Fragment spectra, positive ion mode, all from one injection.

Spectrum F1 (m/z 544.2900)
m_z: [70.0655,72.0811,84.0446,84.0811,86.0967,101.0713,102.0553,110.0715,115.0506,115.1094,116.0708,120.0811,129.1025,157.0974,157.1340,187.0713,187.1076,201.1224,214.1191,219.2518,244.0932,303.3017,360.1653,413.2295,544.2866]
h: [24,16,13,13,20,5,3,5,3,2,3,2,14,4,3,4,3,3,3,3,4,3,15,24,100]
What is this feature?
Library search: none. No formula scored well. Small ions: 157.1340 C8H17N2O+, 157.0974 C7H13N2O2+, 129.1025 C6H13N2O+, 120.0811 C8H10N+, 116.0708 C5H10NO2+, 115.0506 C4H7N2O2+, 110.0715 C5H8N3+, 102.0553 C4H8NO2+, 101.0713 C4H9N2O+, 86.0967 C5H12N+, 84.0811 C5H10N+, 84.0446 C4H6NO+, 72.0811 C4H10N+, 70.0655 C4H8N+. Elutes at 2.1 min.

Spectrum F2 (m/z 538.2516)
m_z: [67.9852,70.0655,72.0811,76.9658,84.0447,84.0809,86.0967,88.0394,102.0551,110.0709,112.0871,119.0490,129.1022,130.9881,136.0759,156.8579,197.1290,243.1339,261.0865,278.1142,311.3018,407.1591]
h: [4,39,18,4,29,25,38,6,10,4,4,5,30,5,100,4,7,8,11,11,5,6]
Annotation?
C24H36N5O9+; most likely C24H35N5O9 as [M+H]+. No structure assigned. (p = 0.78). Elutes at 2.2 min.
Peaks: m/z 70.0655 C4H8N+ | m/z 72.0811 C4H10N+ | m/z 84.0447 C4H6NO+ | m/z 84.0809 C5H10N+ | m/z 86.0967 C5H12N+ | m/z 88.0394 C3H6NO2+ | m/z 102.0551 C4H8NO2+ | m/z 110.0709 C5H8N3+ | m/z 112.0871 C5H10N3+ | m/z 119.0490 C8H7O+ | m/z 129.1022 C6H13N2O+ | m/z 136.0759 C8H10NO+ | m/z 197.1290 C10H17N2O2+ | m/z 243.1339 C11H19N2O4+ | m/z 261.0865 C13H13N2O4+ | m/z 278.1142 C13H16N3O4+

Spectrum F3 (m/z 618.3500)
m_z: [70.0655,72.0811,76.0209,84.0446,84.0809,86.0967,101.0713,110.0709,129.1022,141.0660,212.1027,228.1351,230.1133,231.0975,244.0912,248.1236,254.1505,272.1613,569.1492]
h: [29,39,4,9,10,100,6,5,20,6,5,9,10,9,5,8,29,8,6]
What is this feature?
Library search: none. No formula scored well. Small ions: 141.0660 C6H9N2O2+, 129.1022 C6H13N2O+, 110.0709 C5H8N3+, 101.0713 C4H9N2O+, 86.0967 C5H12N+, 84.0809 C5H10N+, 84.0446 C4H6NO+, 72.0811 C4H10N+, 70.0655 C4H8N+. Elutes at 2.2 min.

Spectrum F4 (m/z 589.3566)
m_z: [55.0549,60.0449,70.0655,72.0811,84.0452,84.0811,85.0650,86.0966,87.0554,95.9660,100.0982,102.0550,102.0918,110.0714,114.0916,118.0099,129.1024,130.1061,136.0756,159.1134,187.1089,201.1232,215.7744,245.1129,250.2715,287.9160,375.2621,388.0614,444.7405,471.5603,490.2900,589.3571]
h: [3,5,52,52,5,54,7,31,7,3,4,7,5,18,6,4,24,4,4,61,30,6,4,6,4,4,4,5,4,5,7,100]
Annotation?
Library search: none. No formula scored well. Small ions: 159.1134 C7H15N2O2+, 129.1024 C6H13N2O+, 114.0916 C6H12NO+, 110.0714 C5H8N3+, 102.0918 C5H12NO+, 102.0550 C4H8NO2+, 87.0554 C3H7N2O+, 86.0966 C5H12N+, 85.0650 C5H9O+, 84.0811 C5H10N+, 84.0452 C4H6NO+, 72.0811 C4H10N+, 70.0655 C4H8N+, 60.0449 C2H6NO+, 55.0549 C4H7+. Elutes at 2.2 min.

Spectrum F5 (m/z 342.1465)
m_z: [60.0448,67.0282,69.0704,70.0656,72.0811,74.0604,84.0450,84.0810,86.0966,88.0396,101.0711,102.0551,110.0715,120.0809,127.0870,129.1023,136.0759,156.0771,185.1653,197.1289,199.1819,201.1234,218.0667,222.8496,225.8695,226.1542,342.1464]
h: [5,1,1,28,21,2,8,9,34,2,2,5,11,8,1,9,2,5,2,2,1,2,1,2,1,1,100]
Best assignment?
Ion formula probably C13H25N3NaO4S+. This ion alone may not settle the call. (p = 0.71). Elutes at 2.3 min.
Peaks: m/z 60.0448 C2H6NO+ | m/z 70.0656 C4H8N+ | m/z 72.0811 C4H10N+ | m/z 74.0604 C3H8NO+ | m/z 84.0450 C4H6NO+ | m/z 84.0810 C5H10N+ | m/z 86.0966 C5H12N+ | m/z 88.0396 C3H6NO2+ | m/z 101.0711 C4H9N2O+ | m/z 102.0551 C4H8NO2+ | m/z 110.0715 C5H8N3+ | m/z 120.0809 C8H10N+ | m/z 129.1023 C6H13N2O+ | m/z 136.0759 C8H10NO+ | m/z 156.0771 C6H10N3O2+ | m/z 185.1653 C10H21N2O+ | m/z 197.1289 C10H17N2O2+ | m/z 201.1234 C9H17N2O3+ | m/z 342.1464 C13H25N3NaO4S+ (precursor)

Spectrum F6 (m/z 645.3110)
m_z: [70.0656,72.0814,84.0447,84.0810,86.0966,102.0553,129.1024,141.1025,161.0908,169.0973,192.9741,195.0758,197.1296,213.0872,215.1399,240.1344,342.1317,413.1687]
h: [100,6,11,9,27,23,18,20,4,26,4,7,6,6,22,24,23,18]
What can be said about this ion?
C27H45N6O12+; most likely C27H44N6O12 as [M+H]+. No structure assigned. Likely class: Polypeptides. (p = 0.87). Elutes at 2.3 min.
Peaks: m/z 70.0656 C4H8N+ | m/z 72.0814 C4H10N+ | m/z 84.0447 C4H6NO+ | m/z 84.0810 C5H10N+ | m/z 86.0966 C5H12N+ | m/z 102.0553 C4H8NO2+ | m/z 129.1024 C6H13N2O+ | m/z 141.1025 C7H13N2O+ | m/z 169.0973 C8H13N2O2+ | m/z 192.9741 C3HN2O8+ | m/z 197.1296 C10H17N2O2+ | m/z 213.0872 C9H13N2O4+ | m/z 215.1399 C10H19N2O3+ | m/z 240.1344 C11H18N3O3+

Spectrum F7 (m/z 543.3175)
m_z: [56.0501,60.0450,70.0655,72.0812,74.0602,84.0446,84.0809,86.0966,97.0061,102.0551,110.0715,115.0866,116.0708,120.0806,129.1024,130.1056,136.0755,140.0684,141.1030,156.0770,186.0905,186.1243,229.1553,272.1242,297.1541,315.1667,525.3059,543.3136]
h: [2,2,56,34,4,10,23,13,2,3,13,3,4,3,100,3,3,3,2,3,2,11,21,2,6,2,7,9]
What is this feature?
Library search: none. Ranked ion formulas (unconfirmed): C29H43N4O6+, score 0.32. Small ions: 129.1024 C6H13N2O+, 110.0715 C5H8N3+, 86.0966 C5H12N+, 84.0809 C5H10N+, 84.0446 C4H6NO+, 72.0812 C4H10N+, 70.0655 C4H8N+. Elutes at 2.3 min.

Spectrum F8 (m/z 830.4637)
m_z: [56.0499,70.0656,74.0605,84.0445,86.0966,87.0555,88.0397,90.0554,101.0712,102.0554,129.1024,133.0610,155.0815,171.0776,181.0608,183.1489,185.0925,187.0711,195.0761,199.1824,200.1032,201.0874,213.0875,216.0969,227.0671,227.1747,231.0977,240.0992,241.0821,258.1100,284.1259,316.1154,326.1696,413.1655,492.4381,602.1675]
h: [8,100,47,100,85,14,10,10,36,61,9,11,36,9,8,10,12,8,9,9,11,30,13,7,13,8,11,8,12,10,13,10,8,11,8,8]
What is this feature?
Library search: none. No formula scored well. Small ions: 155.0815 C7H11N2O2+, 129.1024 C6H13N2O+, 102.0554 C4H8NO2+, 101.0712 C4H9N2O+, 90.0554 C3H8NO2+, 88.0397 C3H6NO2+, 87.0555 C3H7N2O+, 86.0966 C5H12N+, 84.0445 C4H6NO+, 74.0605 C3H8NO+, 70.0656 C4H8N+, 56.0499 C3H6N+. Elutes at 2.4 min.

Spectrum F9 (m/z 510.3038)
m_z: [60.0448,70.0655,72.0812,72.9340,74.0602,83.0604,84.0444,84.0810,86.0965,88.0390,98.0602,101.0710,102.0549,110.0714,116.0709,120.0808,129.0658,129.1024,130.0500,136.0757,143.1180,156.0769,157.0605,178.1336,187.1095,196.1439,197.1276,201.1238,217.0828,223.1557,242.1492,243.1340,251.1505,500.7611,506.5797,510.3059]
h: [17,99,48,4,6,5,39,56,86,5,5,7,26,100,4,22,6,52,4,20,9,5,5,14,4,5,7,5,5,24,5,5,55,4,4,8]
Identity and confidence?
C23H40N7O6+; most likely C23H39N7O6 as [M+H]+. No structure assigned. A better scan would help confirm this. (p = 0.70). Elutes at 2.5 min.
Peaks: m/z 60.0448 C2H6NO+ | m/z 70.0655 C4H8N+ | m/z 72.0812 C4H10N+ | m/z 74.0602 C3H8NO+ | m/z 83.0604 C4H7N2+ | m/z 84.0444 C4H6NO+ | m/z 84.0810 C5H10N+ | m/z 86.0965 C5H12N+ | m/z 88.0390 C3H6NO2+ | m/z 98.0602 C5H8NO+ | m/z 101.0710 C4H9N2O+ | m/z 102.0549 C4H8NO2+ | m/z 110.0714 C5H8N3+ | m/z 116.0709 C5H10NO2+ | m/z 120.0808 C8H10N+ | m/z 129.0658 C5H9N2O2+ | m/z 129.1024 C6H13N2O+ | m/z 130.0500 C5H8NO3+ | m/z 136.0757 C8H10NO+ | m/z 143.1180 C7H15N2O+ | m/z 156.0769 C6H10N3O2+ | m/z 157.0605 C6H9N2O3+ | m/z 178.1336 C10H16N3+ | m/z 196.1439 C10H18N3O+ | m/z 201.1238 C9H17N2O3+ | m/z 223.1557 C11H19N4O+ | m/z 243.1340 C11H19N2O4+ | m/z 251.1505 C12H19N4O2+ | m/z 510.3059 C23H40N7O6+ (precursor)

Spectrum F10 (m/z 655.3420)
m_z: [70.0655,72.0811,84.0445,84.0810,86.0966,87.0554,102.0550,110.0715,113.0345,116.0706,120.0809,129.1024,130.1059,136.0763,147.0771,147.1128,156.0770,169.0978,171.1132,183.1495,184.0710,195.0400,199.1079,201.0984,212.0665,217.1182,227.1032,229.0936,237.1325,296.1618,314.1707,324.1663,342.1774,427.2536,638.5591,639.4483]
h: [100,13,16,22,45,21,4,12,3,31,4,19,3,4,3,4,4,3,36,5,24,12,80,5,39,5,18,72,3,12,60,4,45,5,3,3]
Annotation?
C28H47N8O10+; most likely C28H46N8O10 as [M+H]+. No structure assigned. Likely class: Polypeptides. (p = 0.75). Elutes at 2.5 min.
Peaks: m/z 70.0655 C4H8N+ | m/z 72.0811 C4H10N+ | m/z 84.0445 C4H6NO+ | m/z 84.0810 C5H10N+ | m/z 86.0966 C5H12N+ | m/z 87.0554 C3H7N2O+ | m/z 110.0715 C5H8N3+ | m/z 116.0706 C5H10NO2+ | m/z 129.1024 C6H13N2O+ | m/z 136.0763 C8H10NO+ | m/z 147.1128 C6H15N2O2+ | m/z 171.1132 C8H15N2O2+ | m/z 183.1495 C10H19N2O+ | m/z 195.0400 C8H7N2O4+ | m/z 199.1079 C9H15N2O3+ | m/z 201.0984 C7H13N4O3+ | m/z 212.0665 C8H10N3O4+ | m/z 217.1182 C9H17N2O4+ | m/z 227.1032 C10H15N2O4+ | m/z 229.0936 C8H13N4O4+ | m/z 314.1707 C14H24N3O5+

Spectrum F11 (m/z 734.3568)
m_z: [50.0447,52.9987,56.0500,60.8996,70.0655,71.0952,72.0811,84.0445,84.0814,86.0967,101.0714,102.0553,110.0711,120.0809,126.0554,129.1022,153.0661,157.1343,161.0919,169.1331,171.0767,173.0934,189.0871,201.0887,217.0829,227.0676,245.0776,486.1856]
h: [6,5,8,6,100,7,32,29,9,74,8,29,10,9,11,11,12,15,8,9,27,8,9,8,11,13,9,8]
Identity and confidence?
C30H52N7O14+; most likely C30H51N7O14 as [M+H]+. No structure assigned. A better scan would help confirm this. (p = 0.73). Elutes at 2.5 min.
Peaks: m/z 56.0500 C3H6N+ | m/z 70.0655 C4H8N+ | m/z 72.0811 C4H10N+ | m/z 84.0445 C4H6NO+ | m/z 84.0814 C5H10N+ | m/z 86.0967 C5H12N+ | m/z 101.0714 C4H9N2O+ | m/z 102.0553 C4H8NO2+ | m/z 110.0711 C5H8N3+ | m/z 120.0809 C8H10N+ | m/z 126.0554 C6H8NO2+ | m/z 129.1022 C6H13N2O+ | m/z 153.0661 C7H9N2O2+ | m/z 157.1343 C8H17N2O+ | m/z 161.0919 C6H13N2O3+ | m/z 169.1331 C9H17N2O+ | m/z 171.0767 C7H11N2O3+ | m/z 189.0871 C7H13N2O4+ | m/z 201.0887 C9H9N6+

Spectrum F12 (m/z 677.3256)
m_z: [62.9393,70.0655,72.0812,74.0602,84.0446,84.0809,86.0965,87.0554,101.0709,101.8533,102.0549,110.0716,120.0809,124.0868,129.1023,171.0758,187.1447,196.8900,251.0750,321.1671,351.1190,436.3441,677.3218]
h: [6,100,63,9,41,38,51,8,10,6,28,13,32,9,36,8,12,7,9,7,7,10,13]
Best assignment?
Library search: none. Ranked ion formulas (unconfirmed): C29H49N4O14+, score 0.09. Small ions: 129.1023 C6H13N2O+, 124.0868 C6H10N3+, 120.0809 C8H10N+, 110.0716 C5H8N3+, 102.0549 C4H8NO2+, 101.0709 C4H9N2O+, 87.0554 C3H7N2O+, 86.0965 C5H12N+, 84.0809 C5H10N+, 84.0446 C4H6NO+, 74.0602 C3H8NO+, 72.0812 C4H10N+, 70.0655 C4H8N+. Elutes at 2.5 min.

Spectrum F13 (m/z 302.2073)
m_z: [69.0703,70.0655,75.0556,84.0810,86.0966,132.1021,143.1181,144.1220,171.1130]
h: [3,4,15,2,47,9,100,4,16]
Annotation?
[M+H]+ of C14H27N3O4; a weak lead is Gly-Leu-Ile, CCC(C)C(NC(=O)C(CC(C)C)NC(=O)CN)C(=O)O or something close to it. (p = 0.50). Elutes at 2.6 min.
Structure candidates for C14H27N3O4 [M+H]+, most likely first: Gly-Ile-Ile, CCC(C)C(NC(=O)C(NC(=O)CN)C(C)CC)C(=O)O: 17% | Gly-Leu-Ile, CCC(C)C(NC(=O)C(CC(C)C)NC(=O)CN)C(=O)O: 5% | Gly-Ile-Leu, CCC(C)C(NC(=O)CN)C(=O)NC(CC(C)C)C(=O)O: 4% | none of these: 74%
Peaks: m/z 70.0655 C4H8N+ | m/z 75.0556 C2H7N2O+ | m/z 86.0966 C5H12N+ | m/z 132.1021 C6H14NO2+ | m/z 143.1181 C7H15N2O+ | m/z 171.1130 C8H15N2O2+

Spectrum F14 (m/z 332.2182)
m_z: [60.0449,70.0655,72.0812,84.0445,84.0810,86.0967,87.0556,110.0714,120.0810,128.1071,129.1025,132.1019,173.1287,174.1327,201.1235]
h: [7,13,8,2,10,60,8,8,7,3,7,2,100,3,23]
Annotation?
[M+H]+ of C15H29N3O5; a weak lead is Ser-Ile-Leu, CCC(C)C(NC(=O)C(N)CO)C(=O)NC(CC(C)C)C(=O)O or something close to it. Likely class: Carboxylic acids and derivatives. (p = 0.51). Elutes at 2.7 min.
Structure candidates for C15H29N3O5 [M+H]+, most likely first: Ser-Ile-Ile, CCC(C)C(NC(=O)C(NC(=O)C(N)CO)C(C)CC)C(=O)O: 16% | Ser-Ile-Leu, CCC(C)C(NC(=O)C(N)CO)C(=O)NC(CC(C)C)C(=O)O: 10% | Ser-Leu-Leu, CC(C)CC(NC(=O)C(CC(C)C)NC(=O)C(N)CO)C(=O)O: 4% | Ser-Leu-Ile, CCC(C)C(NC(=O)C(CC(C)C)NC(=O)C(N)CO)C(=O)O: 4% | none of these: 66%
Peaks: m/z 60.0449 C2H6NO+ | m/z 70.0655 C4H8N+ | m/z 72.0812 C4H10N+ | m/z 84.0810 C5H10N+ | m/z 86.0967 C5H12N+ | m/z 87.0556 C3H7N2O+ | m/z 110.0714 C5H8N3+ | m/z 120.0810 C8H10N+ | m/z 129.1025 C6H13N2O+ | m/z 173.1287 C8H17N2O2+ | m/z 201.1235 C9H17N2O3+

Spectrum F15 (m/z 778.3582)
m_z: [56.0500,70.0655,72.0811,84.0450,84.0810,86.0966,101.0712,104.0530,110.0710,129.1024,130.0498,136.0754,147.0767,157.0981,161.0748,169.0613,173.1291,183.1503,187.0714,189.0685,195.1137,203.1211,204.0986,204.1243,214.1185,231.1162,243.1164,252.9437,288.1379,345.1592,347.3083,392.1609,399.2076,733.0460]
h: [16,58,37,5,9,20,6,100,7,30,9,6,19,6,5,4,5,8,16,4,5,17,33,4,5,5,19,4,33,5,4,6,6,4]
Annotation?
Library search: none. No formula scored well. Small ions: 147.0767 C5H11N2O3+, 130.0498 C5H8NO3+, 129.1024 C6H13N2O+, 110.0710 C5H8N3+, 101.0712 C4H9N2O+, 86.0966 C5H12N+, 84.0810 C5H10N+, 84.0450 C4H6NO+, 72.0811 C4H10N+, 70.0655 C4H8N+, 56.0500 C3H6N+. Elutes at 2.7 min.

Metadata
Source: Mus musculus
Mass spectrometer: Q Exactive
Study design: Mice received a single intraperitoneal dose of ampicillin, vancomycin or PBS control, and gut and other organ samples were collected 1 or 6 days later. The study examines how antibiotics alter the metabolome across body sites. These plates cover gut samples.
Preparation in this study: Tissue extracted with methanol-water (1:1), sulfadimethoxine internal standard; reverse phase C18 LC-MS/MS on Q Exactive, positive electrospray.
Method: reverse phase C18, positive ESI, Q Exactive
Extract: methanol-water (1:1)
Title: ABX 3D Mouse Plates 1-16
Keywords: 3DMouse
MassIVE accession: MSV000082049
